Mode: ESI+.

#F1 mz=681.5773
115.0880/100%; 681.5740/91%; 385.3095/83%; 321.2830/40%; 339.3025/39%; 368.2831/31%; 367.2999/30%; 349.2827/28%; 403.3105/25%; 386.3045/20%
Composition C40H77N2O6+; not identified further. A better scan would help confirm this. RT = 9.8 min

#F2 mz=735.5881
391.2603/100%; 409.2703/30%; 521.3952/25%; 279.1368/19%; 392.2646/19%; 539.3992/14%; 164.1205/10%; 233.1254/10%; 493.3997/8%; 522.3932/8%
Tentative composition C43H79N2O7+. (p = 0.59). RT = 9.8 min.
Annotated peaks: m/z 279.1368 C19H19O2+; m/z 409.2703 C22H37N2O5+; m/z 493.3997 C29H53N2O4+; m/z 521.3952 C30H53N2O5+

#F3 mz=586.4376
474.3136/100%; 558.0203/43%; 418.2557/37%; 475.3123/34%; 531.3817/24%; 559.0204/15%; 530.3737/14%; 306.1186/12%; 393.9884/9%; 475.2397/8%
Tentative composition C36H61NO3P+. A better scan would help confirm this. RT = 9.8 min

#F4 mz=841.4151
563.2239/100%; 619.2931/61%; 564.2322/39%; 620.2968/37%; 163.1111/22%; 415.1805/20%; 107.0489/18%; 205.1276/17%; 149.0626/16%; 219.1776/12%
[M+H]+ of C49H60O12; best candidate, uncertain: CC(C)(C)c1cc(CCC(=O)OCC(COC(=O)CCc2ccc(O)cc2)(COC(=O)CCc2ccc(O)cc2)COC(=O)CCc2ccc(O)cc2)cc(C(C)(C)C)c1O. A better scan would help confirm this. (p = 0.59). RT = 9.8 min.
Structure candidates for C49H60O12 [M+H]+, most likely first: CC(C)(C)c1cc(CCC(=O)OCC(COC(=O)CCc2ccc(O)cc2)(COC(=O)CCc2ccc(O)cc2)COC(=O)CCc2ccc(O)cc2)cc(C(C)(C)C)c1O 0.59; not listed 0.41
Annotated peaks: m/z 107.0489 C7H7O+; m/z 163.1111 C11H15O+; m/z 415.1805 C16H31O12+; m/z 563.2239 C32H35O9+; m/z 619.2931 C36H43O9+

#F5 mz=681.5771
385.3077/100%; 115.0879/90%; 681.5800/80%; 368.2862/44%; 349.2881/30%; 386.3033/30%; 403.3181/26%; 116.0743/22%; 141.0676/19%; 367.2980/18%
Tentatively CCCCCCCCCCCCCC(CC(=O)NC(CCCN)C(=O)O)OC(=O)C(O)CCCCCCCCC1CC1CCCCCC or a related isomer (C40H76N2O6, [M+H]+). Likely class: Carboxylic acids and derivatives. (p = 0.51). RT = 9.8 min.
Annotated peaks: m/z 115.0879 C5H11N2O+; m/z 349.2881 C26H37+; m/z 385.3077 C21H41N2O4+; m/z 403.3181 C21H43N2O5+; m/z 681.5800 C40H77N2O6+ (precursor)

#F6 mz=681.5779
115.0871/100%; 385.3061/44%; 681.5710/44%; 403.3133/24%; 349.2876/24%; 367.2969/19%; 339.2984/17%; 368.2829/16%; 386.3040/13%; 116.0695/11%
Tentatively CCCCCCCCCCCCCC(CC(=O)NC(CCCN)C(=O)O)OC(=O)C(O)CCCCCCCCC1CC1CCCCCC or a related isomer (C40H76N2O6, [M+H]+). (p = 0.51). RT = 9.9 min.
Annotated peaks: m/z 115.0871 C5H11N2O+; m/z 116.0695 C5H10NO2+; m/z 339.2984 C20H39N2O2+; m/z 385.3061 C21H41N2O4+; m/z 403.3133 C21H43N2O5+; m/z 681.5710 C40H77N2O6+ (precursor)

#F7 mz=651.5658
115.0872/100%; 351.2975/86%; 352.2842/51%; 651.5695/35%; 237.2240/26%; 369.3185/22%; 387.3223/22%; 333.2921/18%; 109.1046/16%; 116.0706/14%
Tentative composition C39H75N2O5+. (p = 0.57). RT = 9.9 min.
Structure candidates for C39H74N2O5 [M+H]+, most likely first: CCCCCCCCC=CCCCCCCCC(=O)OC(CCCCCCCC)CCCCCCC(=O)NC(CCCN)C(=O)O 0.14; not listed 0.86
Annotated peaks: m/z 115.0872 C5H11N2O+; m/z 116.0706 C5H10NO2+; m/z 333.2921 C21H37N2O+; m/z 351.2975 C21H39N2O2+; m/z 352.2842 C21H38NO3+; m/z 387.3223 C21H43N2O4+; m/z 651.5695 C39H75N2O5+ (precursor)

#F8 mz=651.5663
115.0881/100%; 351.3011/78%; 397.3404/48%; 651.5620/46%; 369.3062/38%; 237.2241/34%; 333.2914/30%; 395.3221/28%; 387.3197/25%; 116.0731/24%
Composition C39H75N2O5+; not identified further. A better scan would help confirm this. RT = 9.9 min

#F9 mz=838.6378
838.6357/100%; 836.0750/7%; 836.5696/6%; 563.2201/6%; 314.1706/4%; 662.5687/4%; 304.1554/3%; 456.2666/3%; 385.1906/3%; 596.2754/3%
Tentative composition C46H89NNaO10+. Another ion of the same compound would help confirm this. RT = 9.9 min

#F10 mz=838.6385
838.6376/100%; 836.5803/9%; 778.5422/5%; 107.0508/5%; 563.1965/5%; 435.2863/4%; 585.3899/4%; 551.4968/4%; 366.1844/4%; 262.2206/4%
Tentative composition C46H89NNaO10+. Another ion of the same compound would help confirm this. RT = 9.9 min

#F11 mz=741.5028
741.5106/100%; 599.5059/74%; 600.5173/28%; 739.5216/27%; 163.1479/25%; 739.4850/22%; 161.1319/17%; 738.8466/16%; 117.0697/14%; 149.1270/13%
Low-mass fragments fit 163.1479 C12H19+, 149.1270 C6H17N2O2+, 117.0697 C9H9+. No confident formula. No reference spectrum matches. RT = 10.0 min

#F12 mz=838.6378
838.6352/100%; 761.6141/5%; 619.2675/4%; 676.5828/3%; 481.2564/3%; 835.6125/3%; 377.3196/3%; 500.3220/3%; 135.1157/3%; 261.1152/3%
Tentatively the lipid HexCer 40:1;O4 (C46H89NO10, [M+Na]+). Another ion of the same compound would help confirm this. (p = 0.70). RT = 10.0 min.
Annotated peaks: m/z 135.1157 C10H15+; m/z 676.5828 C40H79NNaO5+; m/z 761.6141 C43H85O10+ loss of C3H4NNa; m/z 838.6352 C46H89NNaO10+ (precursor)

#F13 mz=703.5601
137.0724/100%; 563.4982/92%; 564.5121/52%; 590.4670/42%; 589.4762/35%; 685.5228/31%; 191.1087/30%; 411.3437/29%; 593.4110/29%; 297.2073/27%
Tentative composition C40H76N2NaO6+. Another ion of the same compound would help confirm this. (p = 0.60). RT = 10.0 min.
Annotated peaks: m/z 297.2073 C17H29O4+; m/z 589.4762 C35H66NaO5+

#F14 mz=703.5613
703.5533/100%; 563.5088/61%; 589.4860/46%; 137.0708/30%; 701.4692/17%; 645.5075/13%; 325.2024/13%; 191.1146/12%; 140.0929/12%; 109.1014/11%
Tentative composition C40H76N2NaO6+. Another ion of the same compound would help confirm this. (p = 0.56). RT = 10.1 min.
Annotated peaks: m/z 109.1014 C8H13+; m/z 137.0708 C7H9N2O+; m/z 191.1146 C9H16N2NaO+; m/z 325.2024 C18H29O5+; m/z 563.5088 C33H68N2NaO3+; m/z 645.5075 C38H70NaO6+ loss of C2H6N2; m/z 703.5533 C40H76N2NaO6+ (precursor)

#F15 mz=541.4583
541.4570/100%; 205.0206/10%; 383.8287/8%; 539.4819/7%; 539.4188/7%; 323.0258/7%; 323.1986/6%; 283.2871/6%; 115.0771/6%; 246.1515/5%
Tentative composition C34H62NaO3+. Another ion of the same compound would help confirm this. RT = 10.1 min

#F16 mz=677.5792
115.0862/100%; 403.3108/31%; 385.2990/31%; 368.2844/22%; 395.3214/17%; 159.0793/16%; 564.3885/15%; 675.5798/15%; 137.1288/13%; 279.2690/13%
Low-mass fragments fit 115.0862 C5H11N2O+. No confident formula. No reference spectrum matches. RT = 10.2 min

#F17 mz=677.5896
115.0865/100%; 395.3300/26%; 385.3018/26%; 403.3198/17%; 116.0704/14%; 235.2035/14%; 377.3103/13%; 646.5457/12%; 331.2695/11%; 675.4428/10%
Neutral losses: CH5N to 646.5457. Low-mass fragments fit 116.0704 C5H10NO2+, 115.0865 C5H11N2O+. No confident formula. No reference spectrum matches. RT = 10.3 min

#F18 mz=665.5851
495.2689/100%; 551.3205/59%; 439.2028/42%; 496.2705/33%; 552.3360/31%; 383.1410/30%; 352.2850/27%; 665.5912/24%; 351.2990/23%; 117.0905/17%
Tentative composition C40H77N2O5+. A better scan would help confirm this. Some main peaks are unassigned, so the spectrum may be mixed. RT = 10.3 min

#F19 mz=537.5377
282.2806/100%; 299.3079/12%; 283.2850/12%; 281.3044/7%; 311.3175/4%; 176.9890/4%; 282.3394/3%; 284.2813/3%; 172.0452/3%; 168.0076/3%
Tentatively N-[2-(hexadecanoylamino)ethyl]hexadecanamide, CCCCCCCCCCCCCCCC(=O)NCCNC(=O)CCCCCCCCCCCCCCC or a related isomer (C34H68N2O2, [M+H]+). (p = 0.61). RT = 10.4 min.
Structure candidates for C34H68N2O2 [M+H]+, most likely first: N-[2-(hexadecanoylamino)ethyl]hexadecanamide, CCCCCCCCCCCCCCCC(=O)NCCNC(=O)CCCCCCCCCCCCCCC 0.61; not listed 0.39
Annotated peaks: m/z 282.2806 C18H36NO+; m/z 299.3079 C18H39N2O+

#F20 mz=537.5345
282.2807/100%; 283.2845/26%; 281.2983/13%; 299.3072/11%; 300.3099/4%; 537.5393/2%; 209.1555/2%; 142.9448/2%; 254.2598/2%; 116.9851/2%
Tentatively N-[2-(hexadecanoylamino)ethyl]hexadecanamide, CCCCCCCCCCCCCCCC(=O)NCCNC(=O)CCCCCCCCCCCCCCC or a related isomer (C34H68N2O2, [M+H]+). Likely class: Fatty Acyls. (p = 0.67). RT = 10.5 min.
Structure candidates for C34H68N2O2 [M+H]+, most likely first: N-[2-(hexadecanoylamino)ethyl]hexadecanamide, CCCCCCCCCCCCCCCC(=O)NCCNC(=O)CCCCCCCCCCCCCCC 0.67; not listed 0.33
Annotated peaks: m/z 282.2807 C18H36NO+; m/z 299.3072 C18H39N2O+; m/z 537.5393 C34H69N2O2+ (precursor)

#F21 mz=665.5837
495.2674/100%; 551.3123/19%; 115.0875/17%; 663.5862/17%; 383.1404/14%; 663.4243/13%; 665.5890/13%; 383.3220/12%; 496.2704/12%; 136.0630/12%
Tentative composition C40H77N2O5+. A better scan would help confirm this. Some main peaks are unassigned, so the spectrum may be mixed. RT = 10.5 min

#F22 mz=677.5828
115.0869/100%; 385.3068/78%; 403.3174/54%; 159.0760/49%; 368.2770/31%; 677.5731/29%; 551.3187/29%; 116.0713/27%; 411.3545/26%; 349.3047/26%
Low-mass fragments fit 116.0713 C5H10NO2+, 115.0869 C5H11N2O+. Ranked ion formulas (unconfirmed): C41H77N2O5+, score 0.13. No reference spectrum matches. RT = 10.5 min

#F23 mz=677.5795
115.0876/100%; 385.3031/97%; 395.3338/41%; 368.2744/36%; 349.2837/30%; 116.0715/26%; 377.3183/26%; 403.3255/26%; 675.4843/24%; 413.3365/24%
Low-mass fragments fit 116.0715 C5H10NO2+, 115.0876 C5H11N2O+. No confident formula. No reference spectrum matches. RT = 10.5 min

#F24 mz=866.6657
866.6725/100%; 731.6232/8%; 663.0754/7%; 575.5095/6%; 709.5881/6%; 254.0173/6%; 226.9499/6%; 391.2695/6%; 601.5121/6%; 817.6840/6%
Tentative composition C48H93NNaO10+. Another ion of the same compound would help confirm this. RT = 10.5 min

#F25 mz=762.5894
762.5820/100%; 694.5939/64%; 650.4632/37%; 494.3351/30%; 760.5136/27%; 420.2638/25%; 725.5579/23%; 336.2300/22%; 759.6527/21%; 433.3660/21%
No confident formula. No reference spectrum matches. RT = 10.6 min

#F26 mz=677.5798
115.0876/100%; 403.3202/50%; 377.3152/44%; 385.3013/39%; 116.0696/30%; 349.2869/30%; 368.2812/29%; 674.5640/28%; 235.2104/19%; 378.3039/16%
Low-mass fragments fit 116.0696 C5H10NO2+, 115.0876 C5H11N2O+. No confident formula. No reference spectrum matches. RT = 10.6 min

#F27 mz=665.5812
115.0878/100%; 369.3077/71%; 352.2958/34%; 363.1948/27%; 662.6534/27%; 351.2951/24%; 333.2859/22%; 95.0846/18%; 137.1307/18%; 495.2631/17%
Tentative composition C40H77N2O5+. (p = 0.57). RT = 10.7 min.
Structure candidates for C40H76N2O5 [M+H]+, most likely first: CCCCCCCCCC=CCCCCCCCC(=O)OC(CCCCCCCC)CCCCCCC(=O)NC(CCCN)C(=O)O 0.07; CCCCCCCCCCCCCC(CC(=O)NC(CCCN)C(=O)O)OC(=O)CCCCCCCCCC1CC1CCCCCC 0.05; not listed 0.88
Annotated peaks: m/z 95.0846 C7H11+; m/z 115.0878 C5H11N2O+; m/z 369.3077 C21H41N2O3+

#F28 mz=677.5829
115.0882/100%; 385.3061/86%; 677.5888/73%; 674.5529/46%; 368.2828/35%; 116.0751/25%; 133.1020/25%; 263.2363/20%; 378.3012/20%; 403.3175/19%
Low-mass fragments fit 133.1020 C10H13+. No confident formula. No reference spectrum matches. RT = 10.8 min

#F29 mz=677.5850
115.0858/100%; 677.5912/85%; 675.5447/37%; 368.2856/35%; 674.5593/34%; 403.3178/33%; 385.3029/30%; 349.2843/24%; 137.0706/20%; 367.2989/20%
Low-mass fragments fit 115.0858 C5H11N2O+. No confident formula. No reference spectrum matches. RT = 10.9 min

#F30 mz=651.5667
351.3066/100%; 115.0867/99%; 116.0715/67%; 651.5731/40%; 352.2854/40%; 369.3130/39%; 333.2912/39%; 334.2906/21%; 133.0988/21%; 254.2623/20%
Tentative composition C39H75N2O5+. (p = 0.57). RT = 10.9 min.
Structure candidates for C39H74N2O5 [M+H]+, most likely first: CCCCCCCCC=CCCCCCCCC(=O)OC(CCCCCCCC)CCCCCCC(=O)NC(CCCN)C(=O)O 0.20; not listed 0.80
Annotated peaks: m/z 115.0867 C5H11N2O+; m/z 116.0715 C5H10NO2+; m/z 333.2912 C21H37N2O+; m/z 351.3066 C26H39+; m/z 352.2854 C21H38NO3+; m/z 369.3130 C21H41N2O3+; m/z 651.5731 C39H75N2O5+ (precursor)

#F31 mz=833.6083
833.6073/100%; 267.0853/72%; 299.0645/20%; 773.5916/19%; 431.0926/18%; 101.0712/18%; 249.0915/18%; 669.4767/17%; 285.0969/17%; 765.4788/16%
Neutral losses: C2H4O2 to 773.5916. Low-mass fragments fit 101.0712 C4H9N2O+. No confident formula. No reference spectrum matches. RT = 10.9 min

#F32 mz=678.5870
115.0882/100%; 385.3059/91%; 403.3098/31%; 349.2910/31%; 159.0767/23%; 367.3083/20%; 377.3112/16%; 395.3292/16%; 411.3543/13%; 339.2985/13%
No confident formula. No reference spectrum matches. RT = 11.1 min

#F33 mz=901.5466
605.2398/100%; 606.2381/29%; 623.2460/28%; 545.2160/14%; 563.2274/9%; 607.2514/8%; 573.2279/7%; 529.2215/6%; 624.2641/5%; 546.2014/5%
C55H73N4O7+; most likely C55H72N4O7 as [M+H]+. No structure assigned. Likely class: Tetrapyrroles and derivatives. A better scan would help confirm this. (p = 0.77). RT = 11.2 min.
Structure candidates for C55H72N4O7 [M+H]+, most likely first: C=Cc1c(C)c2cc3nc(c4c5[nH]c(cc6nc(cc1[nH]2)C(C=O)=C6CC)c(C)c5C(=O)C4(O)C(=O)OC)C(CCC(=O)OCC=C(C)CCCC(C)CCCC(C)CCCC(C)C)C3C 0.37; not listed 0.63
Annotated peaks: m/z 545.2160 C33H29N4O4+; m/z 546.2014 C33H28N3O5+; m/z 563.2274 C33H31N4O5+; m/z 573.2279 C37H33O6+; m/z 605.2398 C35H33N4O6+; m/z 607.2514 C35H35N4O6+; m/z 623.2460 C35H35N4O7+

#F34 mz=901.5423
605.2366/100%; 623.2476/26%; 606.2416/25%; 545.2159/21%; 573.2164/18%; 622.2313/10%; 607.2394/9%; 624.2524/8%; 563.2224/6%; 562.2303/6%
C55H73N4O7+; most likely C55H72N4O7 as [M+H]+. No structure assigned. Likely class: Tetrapyrroles and derivatives. (p = 0.79). RT = 11.2 min.
Structure candidates for C55H72N4O7 [M+H]+, most likely first: C=Cc1c(C)c2cc3nc(c4c5[nH]c(cc6nc(cc1[nH]2)C(C=O)=C6CC)c(C)c5C(=O)C4(O)C(=O)OC)C(CCC(=O)OCC=C(C)CCCC(C)CCCC(C)CCCC(C)C)C3C 0.52; not listed 0.48
Annotated peaks: m/z 545.2159 C33H29N4O4+; m/z 562.2303 C34H32N3O5+; m/z 573.2164 C34H29N4O5+; m/z 605.2366 C35H33N4O6+; m/z 607.2394 C36H35N2O7+; m/z 623.2476 C35H35N4O7+

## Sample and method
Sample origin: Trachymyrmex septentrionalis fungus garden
Instrument: maXis
Study design: Fungus garden extracts from Trachymyrmex septentrionalis ant colonies were profiled by LC-MS/MS to test an ion identity networking workflow. The design is observational across colonies, with methanol blanks and a standard mix.
Latitude and longitude as deposited: 35.86 N, 78.76 W
Extract: dichloromethane-methanol 2:1
Method: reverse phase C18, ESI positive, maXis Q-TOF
Material: fungus garden
Dataset: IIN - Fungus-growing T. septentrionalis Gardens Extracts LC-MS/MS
